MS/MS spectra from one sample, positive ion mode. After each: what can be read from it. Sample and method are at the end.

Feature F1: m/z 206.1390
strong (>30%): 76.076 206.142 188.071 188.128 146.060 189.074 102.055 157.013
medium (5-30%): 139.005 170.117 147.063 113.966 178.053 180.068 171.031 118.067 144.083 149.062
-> Precursor loses H2O to 188.128, 2 H2O to 170.117. Small ions: 102.055 C4H8NO2+, 76.076 C3H10NO+. No confident formula. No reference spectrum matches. tR 36 s.

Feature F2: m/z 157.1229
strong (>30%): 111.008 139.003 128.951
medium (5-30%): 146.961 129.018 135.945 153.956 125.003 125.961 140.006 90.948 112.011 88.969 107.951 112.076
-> Small ions: 112.076 C6H10NO+. No confident formula. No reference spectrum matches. tR 31 s.

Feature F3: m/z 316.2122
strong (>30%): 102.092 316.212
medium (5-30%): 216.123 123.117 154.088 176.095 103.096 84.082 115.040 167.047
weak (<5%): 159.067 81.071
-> Tentative composition C16H30NO5+. tR 34 s.
Ranked candidates for C16H29NO5 [M+H]+: COC(=O)CCC(=O)OCCN1C(C)(C)CC(O)CC1(C)C, p=48%; C=C(CC(=O)OC)OOCCN1C(C)(C)CC(O)CC1(C)C, p=4%; not listed, p=48%

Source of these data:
Organism or sample type: Zea mays
MS platform: Q-Exactive
Run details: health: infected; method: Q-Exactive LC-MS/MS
Dataset: 3D-Maize I
